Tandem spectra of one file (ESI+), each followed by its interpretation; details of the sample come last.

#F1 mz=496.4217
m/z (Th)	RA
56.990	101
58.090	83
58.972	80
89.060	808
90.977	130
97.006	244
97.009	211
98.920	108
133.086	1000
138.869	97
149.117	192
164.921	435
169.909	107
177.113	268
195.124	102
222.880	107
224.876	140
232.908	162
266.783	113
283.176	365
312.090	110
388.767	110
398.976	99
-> Likely formula C26H54O7 ([M+NH4]+, ion C26H58NO7+). This scan alone may not settle the call. Confidence 0.85. Retention 147 s. CE 27.5.
Chance of each structure for C26H54O7 [M+NH4]+: 3,6,9,12,15,18-Hexaoxadotriacontan-1-ol, CCCCCCCCCCCCCCOCCOCCOCCOCCOCCOCCO: 28%; CCCCCCCCCCCCC(C)OCCOCCOCCOCCOCCOCCO (in silico): 5%; none of these: 67%
Peak formulas, by exact mass: 149.117 C7H17O3+; 195.124 C8H19O5+; 283.176 C12H27O7+

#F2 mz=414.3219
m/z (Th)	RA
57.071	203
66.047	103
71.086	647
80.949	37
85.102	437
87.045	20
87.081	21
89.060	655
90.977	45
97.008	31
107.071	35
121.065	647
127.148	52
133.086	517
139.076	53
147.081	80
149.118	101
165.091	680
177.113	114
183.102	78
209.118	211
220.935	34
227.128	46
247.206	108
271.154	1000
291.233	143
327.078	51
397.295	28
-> Likely formula C23H40O5 ([M+NH4]+, ion C23H44NO5+). Confidence 0.97. Retention 151 s. CE 27.5.
Chance of each structure for C23H40O5 [M+NH4]+: CCCCCCC(C)(C)c1ccc(OCCOCCOCCOCCO)cc1: 30%; none of these: 70%
Peak formulas, by exact mass: 57.071 C4H9+; 71.086 C5H11+; 85.102 C6H13+; 121.065 C8H9O+; 127.148 C9H19+; 139.076 C8H11O2+; 147.081 C10H11O+; 149.118 C7H17O3+; 165.091 C10H13O2+; 183.102 C10H15O3+; 209.118 C12H17O3+; 227.128 C12H19O4+; 271.154 C14H23O5+

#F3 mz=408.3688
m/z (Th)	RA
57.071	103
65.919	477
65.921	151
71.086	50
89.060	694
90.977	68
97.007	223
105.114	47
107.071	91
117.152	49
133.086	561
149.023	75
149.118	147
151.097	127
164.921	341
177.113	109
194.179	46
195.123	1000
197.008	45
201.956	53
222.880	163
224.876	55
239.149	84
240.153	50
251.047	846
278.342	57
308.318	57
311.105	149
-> Tentative composition C22H50NO5+. Confidence 0.64. Retention 149 s. CE 27.5.
Chance of each structure for C22H46O5 [M+NH4]+: 2-[2-[2-(2-tetradecoxyethoxy)ethoxy]ethoxy]ethanol, CCCCCCCCCCCCCCOCCOCCOCCOCCO: 39%; CCCCCCCCCCCCC(C)OCCOCCOCCOCCO (in silico): 3%; none of these: 58%
Peak formulas, by exact mass: 57.071 C4H9+; 71.086 C5H11+; 107.071 C4H11O3+; 149.118 C7H17O3+; 151.097 C6H15O4+; 195.123 C8H19O5+

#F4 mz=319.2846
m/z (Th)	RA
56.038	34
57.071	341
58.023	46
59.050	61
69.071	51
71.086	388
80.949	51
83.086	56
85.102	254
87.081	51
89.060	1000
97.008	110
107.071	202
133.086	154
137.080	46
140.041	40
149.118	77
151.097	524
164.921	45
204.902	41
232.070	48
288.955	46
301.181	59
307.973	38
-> Likely formula C18H38O4 ([M+H]+, ion C18H39O4+). Class: Organooxygen compounds. Confidence 0.96. Retention 150 s. CE 27.5.
Chance of each structure for C18H38O4 [M+H]+: Triethylene Glycol Monododecyl Ether, CCCCCCCCCCCCOCCOCCOCCO: 30%; none of these: 70%
Peak formulas, by exact mass: 57.071 C4H9+; 59.050 C3H7O+; 69.071 C5H9+; 71.086 C5H11+; 83.086 C6H11+; 85.102 C6H13+; 87.081 C5H11O+; 107.071 C4H11O3+; 149.118 C7H17O3+; 151.097 C6H15O4+

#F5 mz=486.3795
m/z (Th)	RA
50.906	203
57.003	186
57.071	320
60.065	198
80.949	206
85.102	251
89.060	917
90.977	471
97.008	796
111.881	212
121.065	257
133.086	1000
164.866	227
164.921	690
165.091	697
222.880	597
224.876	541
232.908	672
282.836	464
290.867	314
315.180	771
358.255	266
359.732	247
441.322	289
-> Tentative composition C27H52NO6+. This scan alone may not settle the call. Some main peaks are unassigned, so the spectrum may be mixed. Retention 152 s. CE 27.5.

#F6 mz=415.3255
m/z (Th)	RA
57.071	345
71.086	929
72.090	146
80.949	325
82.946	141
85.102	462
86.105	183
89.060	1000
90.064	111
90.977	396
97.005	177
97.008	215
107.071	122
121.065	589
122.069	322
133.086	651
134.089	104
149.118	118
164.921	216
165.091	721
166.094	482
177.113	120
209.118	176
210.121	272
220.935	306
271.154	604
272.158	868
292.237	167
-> Tentative composition C23H44NO5+. What was isolated is the M+1 isotope of that ion. Confidence 0.87. Retention 146 s. CE 27.5.

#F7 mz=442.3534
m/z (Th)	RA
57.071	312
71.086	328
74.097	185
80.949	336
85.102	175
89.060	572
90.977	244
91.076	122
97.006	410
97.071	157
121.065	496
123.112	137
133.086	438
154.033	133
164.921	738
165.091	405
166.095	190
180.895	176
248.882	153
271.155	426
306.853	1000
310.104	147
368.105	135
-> Likely formula C25H44O5 ([M+NH4]+, ion C25H48NO5+). Some main peaks are unassigned, so the spectrum may be mixed. Retention 146 s. CE 27.5.

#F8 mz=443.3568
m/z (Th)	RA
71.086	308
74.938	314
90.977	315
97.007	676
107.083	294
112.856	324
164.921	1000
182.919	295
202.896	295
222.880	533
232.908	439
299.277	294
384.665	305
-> Ion formula C25H48NO5+; adduct and structure open. What was isolated is the M+1 isotope of that ion. Retention 151 s. CE 27.5.

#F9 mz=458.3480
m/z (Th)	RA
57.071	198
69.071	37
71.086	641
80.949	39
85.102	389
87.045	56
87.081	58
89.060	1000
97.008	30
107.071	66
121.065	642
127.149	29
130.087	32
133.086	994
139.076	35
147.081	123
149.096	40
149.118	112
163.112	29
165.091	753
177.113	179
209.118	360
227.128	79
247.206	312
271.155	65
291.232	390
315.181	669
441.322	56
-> [M+NH4]+ of C25H44O6; a weak lead is CCCCCCCCCc1ccc(OCCOCCOCCOCCOCCO)cc1 or something close to it. Class: Benzene and substituted derivatives. Confidence 0.51. Retention 146 s. CE 27.5.
Chance of each structure for C25H44O6 [M+NH4]+: CCCCCCC(C)(C)c1ccc(OCCOCCOCCOCCOCCO)cc1: 28%; CCCCCCCCCc1ccc(OCCOCCOCCOCCOCCO)cc1: 14%; none of these: 58%
Peak formulas, by exact mass: 57.071 C4H9+; 71.086 C5H11+; 85.102 C6H13+; 87.045 C4H7O2+; 87.081 C5H11O+; 107.071 C4H11O3+; 121.065 C8H9O+; 147.081 C10H11O+; 149.096 C10H13O+; 149.118 C7H17O3+; 165.091 C10H13O2+; 209.118 C12H17O3+; 227.128 C12H19O4+; 247.206 C17H27O+; 271.155 C14H23O5+; 315.181 C16H27O6+; 441.322 C25H45O6+ (loss of NH3)

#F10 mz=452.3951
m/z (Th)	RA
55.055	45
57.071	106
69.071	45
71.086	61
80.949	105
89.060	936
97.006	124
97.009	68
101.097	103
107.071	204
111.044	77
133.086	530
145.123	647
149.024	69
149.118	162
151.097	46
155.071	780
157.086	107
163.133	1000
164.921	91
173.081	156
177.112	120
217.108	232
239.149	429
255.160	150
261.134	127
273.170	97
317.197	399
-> Likely formula C24H50O6 ([M+NH4]+, ion C24H54NO6+). Confidence 0.78. The spectrum may be mixed. Retention 146 s. CE 27.5.
Chance of each structure for C24H50O6 [M+NH4]+: CCCCCCCCCCCCCCOCCOCCOCCOCCOCCO: 19%; CCCCCCCCCCOCCOCCOCCOCCOCCOCCCC: 9%; none of these: 72%
Peak formulas, by exact mass: 55.055 C4H7+; 57.071 C4H9+; 69.071 C5H9+; 71.086 C5H11+; 101.097 C6H13O+; 107.071 C4H11O3+; 111.044 C6H7O2+; 145.123 C8H17O2+; 149.118 C7H17O3+; 151.097 C6H15O4+; 155.071 C8H11O3+; 157.086 C8H13O3+; 163.133 C8H19O3+; 173.081 C8H13O4+; 239.149 C10H23O6+

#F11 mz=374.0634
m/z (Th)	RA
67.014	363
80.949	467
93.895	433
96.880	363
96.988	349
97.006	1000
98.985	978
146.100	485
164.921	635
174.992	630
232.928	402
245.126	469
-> Reads as inorganic or metal-containing ion. This scan alone may not settle the call. Confidence 0.78. Retention 150 s. CE 27.5.

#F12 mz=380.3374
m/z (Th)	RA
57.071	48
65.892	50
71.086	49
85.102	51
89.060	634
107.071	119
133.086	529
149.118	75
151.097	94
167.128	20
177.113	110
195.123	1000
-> [M+NH4]+ of C20H42O5; a weak lead is 3,6,9,12-Tetraoxatetracosan-1-ol, CCCCCCCCCCCCOCCOCCOCCOCCO or something close to it. Class: Organooxygen compounds. Confidence 0.69. Retention 149 s. CE 27.5.
Chance of each structure for C20H42O5 [M+NH4]+: 3,6,9,12-Tetraoxatetracosan-1-ol, CCCCCCCCCCCCOCCOCCOCCOCCO: 69%; 2-[2-[2-(2-dodecan-2-yloxyethoxy)ethoxy]ethoxy]ethanol, CCCCCCCCCCC(C)OCCOCCOCCOCCO: 9%; 2-[2-[2-(2-dodecan-3-yloxyethoxy)ethoxy]ethoxy]ethanol, CCCCCCCCCC(CC)OCCOCCOCCOCCO: 6%; none of these: 16%
Peak formulas, by exact mass: 57.071 C4H9+; 71.086 C5H11+; 85.102 C6H13+; 107.071 C4H11O3+; 149.118 C7H17O3+; 151.097 C6H15O4+; 195.123 C8H19O5+

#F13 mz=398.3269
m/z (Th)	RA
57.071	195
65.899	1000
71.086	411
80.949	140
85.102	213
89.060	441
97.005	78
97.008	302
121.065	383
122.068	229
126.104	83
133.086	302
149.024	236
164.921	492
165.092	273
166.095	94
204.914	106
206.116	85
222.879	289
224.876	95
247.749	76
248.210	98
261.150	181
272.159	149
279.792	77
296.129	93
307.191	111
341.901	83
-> Likely formula C23H40O4 ([M+NH4]+, ion C23H44NO4+). Some main peaks are unassigned, so the spectrum may be mixed. Retention 149 s. CE 27.5.

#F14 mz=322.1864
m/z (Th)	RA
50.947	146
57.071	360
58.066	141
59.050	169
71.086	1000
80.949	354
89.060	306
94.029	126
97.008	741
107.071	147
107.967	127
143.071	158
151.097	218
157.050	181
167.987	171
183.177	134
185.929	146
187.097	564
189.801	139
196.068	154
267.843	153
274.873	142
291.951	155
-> Tentative composition C14H28NO7+. The call may need more than this one scan. Confidence 0.82. The spectrum may be mixed. Retention 148 s. CE 27.5.
Peak formulas, by exact mass: 57.071 C4H9+; 59.050 C3H7O+; 71.086 C5H11+; 89.060 C4H9O2+; 107.071 C4H11O3+; 143.071 C7H11O3+; 151.097 C6H15O4+; 157.050 C7H9O4+; 187.097 C9H15O4+

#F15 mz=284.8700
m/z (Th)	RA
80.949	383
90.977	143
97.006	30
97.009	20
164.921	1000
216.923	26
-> Reads as inorganic or metal-containing ion. Confidence 0.80. The spectrum may be mixed. Retention 145 s. CE 27.5.

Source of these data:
Source: Homo sapiens
Mass spectrometer: Thermo Q Exactive Orbitrap
Method: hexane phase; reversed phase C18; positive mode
Strain: TERT-hWA
Extract: hexane phase
Material: Adipocyte spheroids
Time: day 6
Treatment: adipogenic differentiation cocktail
Data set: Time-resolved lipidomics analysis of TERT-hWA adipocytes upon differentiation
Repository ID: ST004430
